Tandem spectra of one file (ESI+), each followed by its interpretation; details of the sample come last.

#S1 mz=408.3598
mass 374.3158 y 100 ann C23H40N3O+ (CH6O lost), mass 376.3314 y 50 ann C23H42N3O+ (CH4O lost), mass 375.3233 y 28 ann C23H41N3O+•, mass 406.3412 y 25, mass 377.3362 y 24, mass 375.2910 y 18, mass 154.1053 y 17, mass 152.0834 y 17 ann C9H12O2+•, mass 114.0701 y 16, mass 225.0404 y 14,
mass 126.0676 y 11, mass 184.0707 y 11, mass 374.2216 y 11, mass 376.2735 y 11
Identity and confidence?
Tentative composition C24H46N3O2+. This scan alone may not settle the call. Retention time: 6.5 min.

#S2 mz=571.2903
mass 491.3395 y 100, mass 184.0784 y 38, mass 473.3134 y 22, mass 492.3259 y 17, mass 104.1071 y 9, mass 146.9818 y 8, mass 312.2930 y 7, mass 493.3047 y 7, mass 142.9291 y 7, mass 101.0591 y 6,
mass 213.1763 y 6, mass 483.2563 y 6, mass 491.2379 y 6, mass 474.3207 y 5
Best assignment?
Composition C27H48NaO9S+; not identified further. This scan alone may not settle the call. Some main peaks are unassigned, so the spectrum may be mixed. Retention time: 6.7 min.

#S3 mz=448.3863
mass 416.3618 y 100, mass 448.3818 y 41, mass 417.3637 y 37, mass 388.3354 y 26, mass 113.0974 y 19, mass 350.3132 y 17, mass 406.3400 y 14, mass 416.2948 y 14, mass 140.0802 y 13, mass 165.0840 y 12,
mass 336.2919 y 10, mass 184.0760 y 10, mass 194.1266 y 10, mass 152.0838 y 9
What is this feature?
Losses from the precursor: CH4O to 416.3618, C3H6 to 406.3400. Retention time: 7.0 min.

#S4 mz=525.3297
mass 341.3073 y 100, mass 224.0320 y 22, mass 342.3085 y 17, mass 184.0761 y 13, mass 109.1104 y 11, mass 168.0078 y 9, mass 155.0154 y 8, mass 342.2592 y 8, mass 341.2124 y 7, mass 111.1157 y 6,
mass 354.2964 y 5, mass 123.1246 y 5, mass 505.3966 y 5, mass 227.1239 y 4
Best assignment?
Tentative composition C27H51NaO6P+. This ion alone may not settle the call. Retention time: 7.2 min.

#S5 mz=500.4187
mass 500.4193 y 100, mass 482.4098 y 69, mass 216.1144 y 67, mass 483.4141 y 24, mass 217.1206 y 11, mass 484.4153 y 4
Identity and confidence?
Losses from the precursor: H2O to 482.4098. Tentative formulas, best first: C31H54N3O2+ (80% of fragment height). If right, neutral C31H53N3O2, [M+H]+. Retention time: 7.4 min.

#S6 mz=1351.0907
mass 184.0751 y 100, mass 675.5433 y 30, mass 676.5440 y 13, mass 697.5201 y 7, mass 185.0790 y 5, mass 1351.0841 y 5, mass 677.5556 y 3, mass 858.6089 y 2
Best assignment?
Tentative composition C74H151N4O12P2+. What was isolated is the M+1 isotope of that ion. Retention time: 8.0 min.

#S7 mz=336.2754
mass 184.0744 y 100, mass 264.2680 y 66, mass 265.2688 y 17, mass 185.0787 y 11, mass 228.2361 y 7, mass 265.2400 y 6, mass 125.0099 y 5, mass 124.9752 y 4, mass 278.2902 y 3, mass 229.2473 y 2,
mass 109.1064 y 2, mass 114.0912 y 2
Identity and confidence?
No annotation. Retention time: 8.1 min.

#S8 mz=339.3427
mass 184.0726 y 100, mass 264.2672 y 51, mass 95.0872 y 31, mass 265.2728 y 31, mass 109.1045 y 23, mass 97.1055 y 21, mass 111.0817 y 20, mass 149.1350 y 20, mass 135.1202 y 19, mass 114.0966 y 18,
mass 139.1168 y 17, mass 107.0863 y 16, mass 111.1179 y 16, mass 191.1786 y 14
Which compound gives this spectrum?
Low-mass fragments fit 111.1179 C8H15+, 107.0863 C8H11+. Retention time: 8.2 min.

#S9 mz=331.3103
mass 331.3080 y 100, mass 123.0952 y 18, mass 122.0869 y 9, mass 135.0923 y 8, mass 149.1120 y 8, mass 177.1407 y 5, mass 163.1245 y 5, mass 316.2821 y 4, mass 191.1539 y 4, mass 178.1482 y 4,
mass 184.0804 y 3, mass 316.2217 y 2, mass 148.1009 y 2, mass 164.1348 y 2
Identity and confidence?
Tentative composition C22H39N2+. Retention time: 8.4 min.

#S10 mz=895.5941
mass 719.5610 y 100, mass 720.5666 y 47, mass 652.4620 y 16, mass 721.5663 y 15, mass 895.5974 y 13 ann C50H85N2NaO8P+ precursor, mass 719.4582 y 12, mass 184.0762 y 12 ann C12H10NO+, mass 146.9856 y 8, mass 720.4456 y 7, mass 666.4979 y 7,
mass 711.5124 y 7, mass 216.9277 y 6, mass 701.5320 y 6, mass 719.3904 y 6
Which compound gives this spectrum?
Tentative composition C50H85N2NaO8P+. This ion alone may not settle the call. Retention time: 8.5 min.

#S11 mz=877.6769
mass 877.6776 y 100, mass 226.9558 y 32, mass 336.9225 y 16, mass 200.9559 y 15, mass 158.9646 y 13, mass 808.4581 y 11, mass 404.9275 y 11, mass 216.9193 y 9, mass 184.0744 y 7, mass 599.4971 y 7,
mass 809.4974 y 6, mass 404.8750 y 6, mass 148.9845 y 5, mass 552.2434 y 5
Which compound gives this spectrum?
Tentative composition C51H94N2O7P+. This ion alone may not settle the call. Retention time: 10.5 min.

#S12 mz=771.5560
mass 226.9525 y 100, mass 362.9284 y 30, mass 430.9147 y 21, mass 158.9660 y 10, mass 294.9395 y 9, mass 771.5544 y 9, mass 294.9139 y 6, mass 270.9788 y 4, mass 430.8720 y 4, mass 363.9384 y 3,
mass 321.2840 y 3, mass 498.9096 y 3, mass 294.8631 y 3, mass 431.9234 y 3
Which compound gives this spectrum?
Tentative composition C42H80N2O8P+. This scan alone may not settle the call. Some main peaks are unassigned, so the spectrum may be mixed. Retention time: 10.7 min.

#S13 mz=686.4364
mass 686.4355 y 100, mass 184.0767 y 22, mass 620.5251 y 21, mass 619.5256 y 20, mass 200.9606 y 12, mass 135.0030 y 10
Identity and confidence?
Tentative composition C36H65NO9P+. Retention time: 10.9 min.

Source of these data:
Source given for the study: animalia
Mass spectrometer: maXis
Preparation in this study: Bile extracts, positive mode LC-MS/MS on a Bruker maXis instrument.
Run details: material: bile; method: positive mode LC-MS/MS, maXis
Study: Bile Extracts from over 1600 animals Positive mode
